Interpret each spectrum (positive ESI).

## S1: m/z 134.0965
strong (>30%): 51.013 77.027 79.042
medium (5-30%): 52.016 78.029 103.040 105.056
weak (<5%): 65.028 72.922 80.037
The ion is C9H12N+. This scan alone may not settle the call. (p = 0.96). RT = 82 s

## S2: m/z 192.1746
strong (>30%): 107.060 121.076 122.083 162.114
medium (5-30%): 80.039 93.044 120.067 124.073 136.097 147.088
The ion is C13H22N+. This scan alone may not settle the call. Much of the strong signal is not assigned to this ion. RT = 85 s

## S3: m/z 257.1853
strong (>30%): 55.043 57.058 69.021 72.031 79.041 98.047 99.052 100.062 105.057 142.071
Tentative formulas, best first: C13H25N2O3+ 0.21. RT = 87 s

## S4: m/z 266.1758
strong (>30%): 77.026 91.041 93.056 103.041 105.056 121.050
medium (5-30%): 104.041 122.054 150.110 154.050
Best ion formula, uncertain: C15H24NO3+. This scan alone may not settle the call. (p = 0.62). RT = 88 s.
Assigned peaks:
93.056 C3H9O3+
105.056 C4H9O3+
154.050 C7H8NO3+

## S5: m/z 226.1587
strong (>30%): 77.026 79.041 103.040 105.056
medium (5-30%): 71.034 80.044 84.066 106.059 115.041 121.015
Best ion formula, uncertain: C16H20N+. (p = 0.51). RT = 89 s

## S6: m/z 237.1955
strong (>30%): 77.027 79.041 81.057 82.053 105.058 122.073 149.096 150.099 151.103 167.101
Unassigned. RT = 89 s

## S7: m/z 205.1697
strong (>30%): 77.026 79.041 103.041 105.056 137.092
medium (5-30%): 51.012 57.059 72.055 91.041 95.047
Tentative formulas, best first: C13H21N2+ 0.57. Top candidate: [M+H]+ of C13H20N2. RT = 90 s

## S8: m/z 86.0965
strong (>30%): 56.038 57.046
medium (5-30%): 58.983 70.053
The ion is C5H12N+. This scan alone may not settle the call. Much of the strong signal is not assigned to this ion. RT = 95 s

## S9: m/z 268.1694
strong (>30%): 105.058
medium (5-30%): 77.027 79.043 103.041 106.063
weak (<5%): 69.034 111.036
Likely formula C18H21NO ([M+H]+, ion C18H22NO+). This scan alone may not settle the call. (p = 0.89). RT = 97 s

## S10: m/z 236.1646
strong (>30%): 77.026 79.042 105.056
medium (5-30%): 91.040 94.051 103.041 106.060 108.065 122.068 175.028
Likely formula C14H21NO2 ([M+H]+, ion C14H22NO2+). This scan alone may not settle the call. (p = 0.79). RT = 104 s

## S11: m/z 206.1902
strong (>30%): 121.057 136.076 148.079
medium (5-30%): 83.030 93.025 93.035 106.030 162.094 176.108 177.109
Best ion formula, uncertain: C14H24N+. This scan alone may not settle the call. Much of the strong signal is not assigned to this ion. RT = 104 s

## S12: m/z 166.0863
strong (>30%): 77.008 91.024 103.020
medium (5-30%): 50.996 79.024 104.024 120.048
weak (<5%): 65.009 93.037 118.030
Best ion formula, uncertain: C9H12NO2+. This scan alone may not settle the call. Much of the strong signal is not assigned to this ion. RT = 104 s

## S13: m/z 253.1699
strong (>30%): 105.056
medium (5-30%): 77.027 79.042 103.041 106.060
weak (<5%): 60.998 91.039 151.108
The ion is C17H21N2+. This scan alone may not settle the call. (p = 0.94). RT = 115 s

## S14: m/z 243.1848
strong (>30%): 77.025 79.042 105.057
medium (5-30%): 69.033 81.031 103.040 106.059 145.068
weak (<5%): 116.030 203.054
The ion is C16H23N2+. This scan alone may not settle the call. (p = 0.97). RT = 115 s

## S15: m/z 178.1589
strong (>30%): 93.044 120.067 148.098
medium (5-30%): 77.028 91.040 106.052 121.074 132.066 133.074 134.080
Unassigned. RT = 118 s

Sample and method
Study organism: Marine sponges, algae and tunicates
Study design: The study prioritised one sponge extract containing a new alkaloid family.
Sample metadata: method: UPLC-QTOF MS/MS, Agilent 6545; extract: n-BuOH partition of EtOH extract; material: marine sponge n-BuOH extract
Project: Marine Specimens Lab
